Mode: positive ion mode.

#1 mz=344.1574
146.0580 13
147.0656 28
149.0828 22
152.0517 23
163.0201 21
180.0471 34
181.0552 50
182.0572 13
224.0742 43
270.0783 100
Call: Tentative composition C16H26NO5S+. Estimated probability 0.65. RT 183 s.
Assigned peaks: 270.0783 = C12H16NO4S+ loss of C4H10O; 224.0742 = C11H14NO2S+ loss of C5H12O3; 180.0471 = C9H10NOS+ loss of C7H16O4; 163.0201 = C9H7OS+ loss of C7H19NO4; 152.0517 = C8H10NS+ loss of C8H16O5; 147.0656 = C6H11O4+ loss of C10H15NOS

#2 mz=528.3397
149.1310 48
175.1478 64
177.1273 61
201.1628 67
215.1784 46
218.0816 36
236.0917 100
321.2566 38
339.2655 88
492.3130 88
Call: [M+H]+ of C31H45NO6; a weak lead is CC(CCC(=O)Nc1ccc(O)c(C(=O)O)c1)C1CCC2C3C(O)CC4CC(O)CCC4(C)C3CCC12C or something close to it. Estimated probability 0.51. RT 383 s.
Candidates for C31H45NO6 [M+H]+, with the chance of each: CC(CCC(=O)Nc1ccc(O)c(C(=O)O)c1)C1CCC2C3C(O)CC4CC(O)CCC4(C)C3CCC12C: 0.21; none of these: 0.79
Assigned peaks: 492.3130 = C31H42NO4+ loss of 2 H2O; 339.2655 = C24H35O+ loss of C7H11NO5; 321.2566 = C24H33+; 236.0917 = C12H14NO4+; 218.0816 = C12H12NO3+; 215.1784 = C16H23+; 201.1628 = C15H21+; 177.1273 = C12H17O+; 175.1478 = C13H19+; 149.1310 = C11H17+

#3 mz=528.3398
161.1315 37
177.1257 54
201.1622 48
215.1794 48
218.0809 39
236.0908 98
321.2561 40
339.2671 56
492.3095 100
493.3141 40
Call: [M+H]+ of C31H45NO6; a weak lead is CC(CCC(=O)Nc1ccc(O)c(C(=O)O)c1)C1CCC2C3C(O)CC4CC(O)CCC4(C)C3CCC12C or something close to it. Likely class: Steroids and steroid derivatives. Estimated probability 0.51. RT 350 s.
Candidates for C31H45NO6 [M+H]+, with the chance of each: CC(CCC(=O)Nc1ccc(O)c(C(=O)O)c1)C1CCC2C3C(O)CC4CC(O)CCC4(C)C3CCC12C: 0.21; none of these: 0.79
Assigned peaks: 492.3095 = C31H42NO4+ loss of 2 H2O; 339.2671 = C24H35O+ loss of C7H11NO5; 321.2561 = C24H33+; 236.0908 = C12H14NO4+; 218.0809 = C12H12NO3+; 215.1794 = C16H23+; 201.1622 = C15H21+; 177.1257 = C12H17O+; 161.1315 = C12H17+

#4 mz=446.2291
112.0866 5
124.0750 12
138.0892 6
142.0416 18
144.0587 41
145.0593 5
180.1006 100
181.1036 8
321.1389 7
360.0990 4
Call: Tentative composition C23H32N3O6+. Another ion of the same compound would help confirm this. Estimated probability 0.51. RT 252 s.
Assigned peaks: 180.1006 = C10H14NO2+; 124.0750 = C7H10NO+; 112.0866 = C5H10N3+

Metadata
Species: Homo sapiens
Instrument: maXis
Clinical group: ulcerative colitis
Material: feces
Project: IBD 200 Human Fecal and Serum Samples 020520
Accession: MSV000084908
